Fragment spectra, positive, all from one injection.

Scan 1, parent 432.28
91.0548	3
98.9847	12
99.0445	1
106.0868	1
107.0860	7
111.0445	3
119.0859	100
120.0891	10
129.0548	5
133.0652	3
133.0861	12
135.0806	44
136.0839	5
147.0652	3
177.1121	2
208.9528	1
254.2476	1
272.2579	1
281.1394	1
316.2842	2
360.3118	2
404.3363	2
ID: Low-mass fragments fit 129.0548 C6H9O3+, 119.0859 C9H11+, 107.0860 C8H11+. Formula: undetermined. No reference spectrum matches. Retention time: 21.3 min.

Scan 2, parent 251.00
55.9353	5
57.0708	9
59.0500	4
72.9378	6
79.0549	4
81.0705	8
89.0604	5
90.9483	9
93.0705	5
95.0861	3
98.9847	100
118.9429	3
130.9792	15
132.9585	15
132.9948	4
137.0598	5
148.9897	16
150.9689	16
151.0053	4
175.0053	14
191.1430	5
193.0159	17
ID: Formula: undetermined. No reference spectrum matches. Retention time: 21.3 min.

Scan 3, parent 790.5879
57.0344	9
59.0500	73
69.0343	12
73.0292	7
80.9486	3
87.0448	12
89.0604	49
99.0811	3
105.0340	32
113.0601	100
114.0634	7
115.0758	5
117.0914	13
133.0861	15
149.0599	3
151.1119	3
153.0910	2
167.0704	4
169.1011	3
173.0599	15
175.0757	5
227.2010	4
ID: Low-mass fragments fit 117.0914 C6H13O2+, 115.0758 C6H11O2+, 113.0601 C6H9O2+, 89.0604 C4H9O2+, 87.0448 C4H7O2+, 73.0292 C3H5O2+, 69.0343 C4H5O+. Possible markers: 89.0604 (polyethylene glycol unit). Formula: undetermined. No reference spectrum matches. Retention time: 21.3 min.

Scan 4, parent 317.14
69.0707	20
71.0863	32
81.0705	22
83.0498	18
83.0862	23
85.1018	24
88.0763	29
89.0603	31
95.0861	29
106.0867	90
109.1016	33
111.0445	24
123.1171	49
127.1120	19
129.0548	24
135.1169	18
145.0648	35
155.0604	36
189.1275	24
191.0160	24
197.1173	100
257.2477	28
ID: Low-mass fragments fit 135.1169 C10H15+, 129.0548 C6H9O3+, 127.1120 C8H15O+, 123.1171 C9H15+, 111.0445 C6H7O2+, 109.1016 C8H13+, 106.0867 C4H12NO2+, 95.0861 C7H11+, 89.0603 C4H9O2+, 88.0763 C4H10NO+, 85.1018 C6H13+, 83.0862 C6H11+, 83.0498 C5H7O+, 81.0705 C6H9+, 71.0863 C5H11+, 69.0707 C5H9+. Possible markers: 89.0603 (polyethylene glycol unit). Formula: undetermined. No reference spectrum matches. Retention time: 21.3 min.

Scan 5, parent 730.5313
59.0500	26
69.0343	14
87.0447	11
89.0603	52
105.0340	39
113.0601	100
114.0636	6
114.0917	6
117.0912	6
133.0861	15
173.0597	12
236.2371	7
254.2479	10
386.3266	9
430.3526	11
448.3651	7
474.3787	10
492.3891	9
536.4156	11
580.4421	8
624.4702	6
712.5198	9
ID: Low-mass fragments fit 117.0912 C6H13O2+, 114.0917 C6H12NO+, 113.0601 C6H9O2+, 89.0603 C4H9O2+, 87.0447 C4H7O2+, 69.0343 C4H5O+, 59.0500 C3H7O+. Possible markers: 89.0603 (polyethylene glycol unit). Formula: undetermined. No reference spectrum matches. Retention time: 21.4 min.

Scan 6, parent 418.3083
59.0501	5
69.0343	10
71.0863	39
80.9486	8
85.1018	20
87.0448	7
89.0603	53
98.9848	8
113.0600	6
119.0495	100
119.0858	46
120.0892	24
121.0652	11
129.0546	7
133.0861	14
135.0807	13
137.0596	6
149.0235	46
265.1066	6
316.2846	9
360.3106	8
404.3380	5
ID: Low-mass fragments fit 135.0807 C9H11O+, 121.0652 C8H9O+, 119.0858 C9H11+, 113.0600 C6H9O2+, 89.0603 C4H9O2+, 87.0448 C4H7O2+, 85.1018 C6H13+, 71.0863 C5H11+, 69.0343 C4H5O+. Possible markers: 89.0603 (polyethylene glycol unit). Formula: undetermined. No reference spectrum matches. Retention time: 21.4 min.

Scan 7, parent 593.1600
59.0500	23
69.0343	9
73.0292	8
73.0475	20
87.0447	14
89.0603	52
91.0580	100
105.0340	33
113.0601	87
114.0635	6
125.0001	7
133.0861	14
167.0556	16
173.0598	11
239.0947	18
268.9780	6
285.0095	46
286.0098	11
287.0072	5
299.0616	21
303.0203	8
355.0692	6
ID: Low-mass fragments fit 113.0601 C6H9O2+, 89.0603 C4H9O2+, 87.0447 C4H7O2+, 73.0292 C3H5O2+, 69.0343 C4H5O+, 59.0500 C3H7O+. Possible markers: 89.0603 (polyethylene glycol unit). Formula: undetermined. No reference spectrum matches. Retention time: 21.4 min.

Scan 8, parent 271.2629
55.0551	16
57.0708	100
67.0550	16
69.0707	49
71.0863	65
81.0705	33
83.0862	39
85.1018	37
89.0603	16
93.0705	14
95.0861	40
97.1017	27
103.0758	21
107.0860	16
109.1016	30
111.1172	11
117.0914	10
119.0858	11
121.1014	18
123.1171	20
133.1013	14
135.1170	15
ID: Low-mass fragments fit 117.0914 C6H13O2+, 111.1172 C8H15+, 103.0758 C5H11O2+, 97.1017 C7H13+, 89.0603 C4H9O2+, 85.1018 C6H13+, 83.0862 C6H11+, 71.0863 C5H11+, 69.0707 C5H9+, 67.0550 C5H7+. Possible markers: 89.0603 (polyethylene glycol unit). Formula: undetermined. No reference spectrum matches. Retention time: 21.4 min.

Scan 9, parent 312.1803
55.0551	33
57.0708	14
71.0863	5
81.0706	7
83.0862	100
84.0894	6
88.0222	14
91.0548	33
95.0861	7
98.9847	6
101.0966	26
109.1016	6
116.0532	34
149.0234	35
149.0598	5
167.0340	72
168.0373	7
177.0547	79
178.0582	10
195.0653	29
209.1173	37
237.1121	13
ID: Low-mass fragments fit 109.1016 C8H13+, 101.0966 C6H13O+, 95.0861 C7H11+, 91.0548 C7H7+, 83.0862 C6H11+, 81.0706 C6H9+, 71.0863 C5H11+. Possible markers: 91.0548 (benzyl or tropylium). Formula: undetermined. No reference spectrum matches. Retention time: 21.4 min.

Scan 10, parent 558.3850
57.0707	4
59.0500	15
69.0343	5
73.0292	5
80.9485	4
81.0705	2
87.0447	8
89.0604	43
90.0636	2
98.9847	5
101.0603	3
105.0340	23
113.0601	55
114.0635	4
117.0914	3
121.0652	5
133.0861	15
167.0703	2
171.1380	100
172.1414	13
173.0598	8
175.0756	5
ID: Low-mass fragments fit 121.0652 C8H9O+, 113.0601 C6H9O2+, 89.0604 C4H9O2+, 87.0447 C4H7O2+, 69.0343 C4H5O+, 59.0500 C3H7O+. Possible markers: 89.0604 (polyethylene glycol unit). Formula: undetermined. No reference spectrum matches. Retention time: 21.4 min.

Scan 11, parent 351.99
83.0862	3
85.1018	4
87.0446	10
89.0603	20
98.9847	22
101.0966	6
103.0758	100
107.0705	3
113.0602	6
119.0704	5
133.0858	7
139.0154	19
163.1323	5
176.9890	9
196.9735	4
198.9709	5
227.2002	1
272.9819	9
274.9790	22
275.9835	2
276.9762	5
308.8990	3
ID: Low-mass fragments fit 113.0602 C6H9O2+, 103.0758 C5H11O2+, 101.0966 C6H13O+, 89.0603 C4H9O2+, 87.0446 C4H7O2+. Possible markers: 89.0603 (polyethylene glycol unit). Formula: undetermined. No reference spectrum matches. Retention time: 21.4 min.

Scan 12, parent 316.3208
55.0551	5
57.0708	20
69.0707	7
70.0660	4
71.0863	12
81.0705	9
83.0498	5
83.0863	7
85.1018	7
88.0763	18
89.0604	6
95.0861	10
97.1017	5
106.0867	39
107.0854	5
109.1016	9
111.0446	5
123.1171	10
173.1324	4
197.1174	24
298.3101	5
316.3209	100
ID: Low-mass fragments fit 111.0446 C6H7O2+, 109.1016 C8H13+, 107.0854 C8H11+, 106.0867 C4H12NO2+, 97.1017 C7H13+, 95.0861 C7H11+, 89.0604 C4H9O2+, 88.0763 C4H10NO+, 85.1018 C6H13+, 83.0863 C6H11+, 83.0498 C5H7O+, 81.0705 C6H9+, 71.0863 C5H11+, 70.0660 C4H8N+, 69.0707 C5H9+. Formula: undetermined. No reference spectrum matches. Retention time: 21.4 min.

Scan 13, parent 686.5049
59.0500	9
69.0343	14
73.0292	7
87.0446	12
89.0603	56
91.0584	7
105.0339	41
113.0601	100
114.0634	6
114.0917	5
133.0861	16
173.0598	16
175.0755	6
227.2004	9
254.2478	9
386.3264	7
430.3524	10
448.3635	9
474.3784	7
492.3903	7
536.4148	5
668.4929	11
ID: Low-mass fragments fit 114.0917 C6H12NO+, 113.0601 C6H9O2+, 89.0603 C4H9O2+, 87.0446 C4H7O2+, 73.0292 C3H5O2+, 69.0343 C4H5O+, 59.0500 C3H7O+. Possible markers: 89.0603 (polyethylene glycol unit). Formula: undetermined. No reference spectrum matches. Retention time: 21.4 min.

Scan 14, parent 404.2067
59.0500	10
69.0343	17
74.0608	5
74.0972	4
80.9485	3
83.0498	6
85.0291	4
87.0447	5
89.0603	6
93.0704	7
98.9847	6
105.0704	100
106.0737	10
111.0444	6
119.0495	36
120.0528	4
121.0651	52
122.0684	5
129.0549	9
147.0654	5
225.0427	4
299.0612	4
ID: Low-mass fragments fit 129.0549 C6H9O3+, 121.0651 C8H9O+, 111.0444 C6H7O2+, 105.0704 C8H9+, 93.0704 C7H9+, 89.0603 C4H9O2+, 83.0498 C5H7O+, 69.0343 C4H5O+, 59.0500 C3H7O+. Formula: undetermined. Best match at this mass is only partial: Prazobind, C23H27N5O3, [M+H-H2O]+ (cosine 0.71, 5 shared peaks). Retention time: 21.4 min.

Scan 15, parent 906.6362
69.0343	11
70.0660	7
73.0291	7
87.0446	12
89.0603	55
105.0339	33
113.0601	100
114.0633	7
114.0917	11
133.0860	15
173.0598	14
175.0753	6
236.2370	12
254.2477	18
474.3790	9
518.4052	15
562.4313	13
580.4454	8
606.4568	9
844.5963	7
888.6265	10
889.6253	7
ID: Low-mass fragments fit 114.0917 C6H12NO+, 113.0601 C6H9O2+, 89.0603 C4H9O2+, 87.0446 C4H7O2+, 73.0291 C3H5O2+, 70.0660 C4H8N+, 69.0343 C4H5O+. Possible markers: 89.0603 (polyethylene glycol unit). Formula: undetermined. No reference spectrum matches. Retention time: 21.4 min.

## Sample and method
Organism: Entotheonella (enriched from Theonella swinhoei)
Mass spectrometer: Q Exactive
Dataset: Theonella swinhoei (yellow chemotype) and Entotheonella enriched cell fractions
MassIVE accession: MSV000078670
